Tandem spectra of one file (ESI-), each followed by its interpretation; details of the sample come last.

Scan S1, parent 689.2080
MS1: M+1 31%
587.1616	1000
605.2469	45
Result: Ion formula probably C33H37O16-. A better scan would help confirm this. It comes off at 3518 s. Energy setting: 35.
Peak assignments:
- 587.1616 C25H31O16- (loss of C8H6)

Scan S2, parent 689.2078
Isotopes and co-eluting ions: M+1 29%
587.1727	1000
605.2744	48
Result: Ion formula probably C33H37O16-. A better scan would help confirm this. It comes off at 3520 s. Energy setting: 35.

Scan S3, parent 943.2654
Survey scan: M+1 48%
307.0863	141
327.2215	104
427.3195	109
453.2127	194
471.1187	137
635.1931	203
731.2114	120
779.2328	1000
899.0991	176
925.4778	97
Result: Ion formula probably C48H47O20-. A better scan would help confirm this. It comes off at 3521 s. Energy setting: 35.
Peak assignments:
- 453.2127 C23H33O9-
- 635.1931 C37H31O10-
- 731.2114 C42H35O12-
- 779.2328 C43H39O14- (loss of C5H8O6)

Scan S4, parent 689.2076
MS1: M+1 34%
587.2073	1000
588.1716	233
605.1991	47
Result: Ion formula probably C33H37O16-. A better scan would help confirm this. Some main peaks are unassigned, so the spectrum may be mixed. It comes off at 3523 s. Energy setting: 35.

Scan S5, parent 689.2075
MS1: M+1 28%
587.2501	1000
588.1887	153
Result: Ion formula probably C33H37O16-. A better scan would help confirm this. Some main peaks are unassigned, so the spectrum may be mixed. It comes off at 3525 s. Energy setting: 35.

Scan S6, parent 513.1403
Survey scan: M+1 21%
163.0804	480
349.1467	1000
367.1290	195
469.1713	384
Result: Composition C26H25O11-; not identified further. A better scan would help confirm this. Some main peaks are unassigned, so the spectrum may be mixed. It comes off at 3532 s. Energy setting: 35.

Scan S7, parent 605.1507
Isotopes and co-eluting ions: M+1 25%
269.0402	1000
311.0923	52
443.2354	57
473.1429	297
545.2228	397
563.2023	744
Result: Ion formula probably C28H29O15-. A better scan would help confirm this. It comes off at 3532 s. Energy setting: 35.

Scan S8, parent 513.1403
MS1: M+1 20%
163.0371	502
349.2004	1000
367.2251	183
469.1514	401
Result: Composition C26H25O11-; not identified further. A better scan would help confirm this. Some main peaks are unassigned, so the spectrum may be mixed. It comes off at 3534 s. Energy setting: 35.

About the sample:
Listed for the study as a whole: Petroselinum crispum, blank sample
MS platform: LTQ-FT (Thermo Fisher Scientific)
Sample: treatment: greenhouse grown; tissue: shoot; cultivar: Paramount
Project: LC-MS analysis of parsley
